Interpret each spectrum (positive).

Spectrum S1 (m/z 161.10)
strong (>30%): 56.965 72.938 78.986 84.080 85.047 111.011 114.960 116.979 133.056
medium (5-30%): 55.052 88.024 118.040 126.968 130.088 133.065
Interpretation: Likely inorganic or metal-containing ion. A better scan would help confirm this. Estimated probability 0.78. Observed at 95 s.

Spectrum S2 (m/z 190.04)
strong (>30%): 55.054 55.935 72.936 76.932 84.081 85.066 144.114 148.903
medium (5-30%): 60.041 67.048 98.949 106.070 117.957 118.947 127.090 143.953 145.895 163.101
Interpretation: Likely inorganic or metal-containing ion. A better scan would help confirm this. Estimated probability 0.78. Observed at 94 s.

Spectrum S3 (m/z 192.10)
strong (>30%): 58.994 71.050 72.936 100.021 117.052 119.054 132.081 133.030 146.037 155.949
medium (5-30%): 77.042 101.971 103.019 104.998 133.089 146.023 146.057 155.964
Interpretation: Likely inorganic or metal-containing ion. A better scan would help confirm this. Estimated probability 0.78. Observed at 94 s.

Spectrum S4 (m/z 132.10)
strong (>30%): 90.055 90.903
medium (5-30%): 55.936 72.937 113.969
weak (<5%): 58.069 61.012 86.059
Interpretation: Fragments with one fitting formula: 90.055 C3H8NO2+. Formula: undetermined. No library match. Observed at 94 s.

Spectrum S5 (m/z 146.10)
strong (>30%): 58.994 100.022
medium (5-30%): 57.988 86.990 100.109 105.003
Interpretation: Likely inorganic or metal-containing ion. A better scan would help confirm this. Estimated probability 0.77. Observed at 94 s.

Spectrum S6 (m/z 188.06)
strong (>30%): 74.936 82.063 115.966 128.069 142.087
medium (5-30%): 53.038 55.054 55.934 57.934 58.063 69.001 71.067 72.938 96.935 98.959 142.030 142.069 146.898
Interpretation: Likely inorganic or metal-containing ion. A better scan would help confirm this. Estimated probability 0.78. Observed at 94 s.

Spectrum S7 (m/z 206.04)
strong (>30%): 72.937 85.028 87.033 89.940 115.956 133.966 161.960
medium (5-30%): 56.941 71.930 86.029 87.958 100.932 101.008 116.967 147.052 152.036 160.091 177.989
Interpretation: Likely inorganic or metal-containing ion. Estimated probability 0.80. Observed at 94 s.

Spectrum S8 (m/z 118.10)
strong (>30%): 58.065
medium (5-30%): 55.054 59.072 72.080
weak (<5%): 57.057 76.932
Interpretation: Formula: undetermined. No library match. Observed at 94 s.

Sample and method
Organism or sample type: Mus musculus
MS platform: ABI Sciex 5600 TripleTOF
Study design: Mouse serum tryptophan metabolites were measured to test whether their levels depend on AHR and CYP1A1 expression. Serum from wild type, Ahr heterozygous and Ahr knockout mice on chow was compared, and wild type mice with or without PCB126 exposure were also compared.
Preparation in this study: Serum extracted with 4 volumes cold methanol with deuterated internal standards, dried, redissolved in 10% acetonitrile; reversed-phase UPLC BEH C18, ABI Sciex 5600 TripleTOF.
Material: serum
Treatment: none (chow diet)
Genotype: Ahr knockout (Ahr-/-)
Sample: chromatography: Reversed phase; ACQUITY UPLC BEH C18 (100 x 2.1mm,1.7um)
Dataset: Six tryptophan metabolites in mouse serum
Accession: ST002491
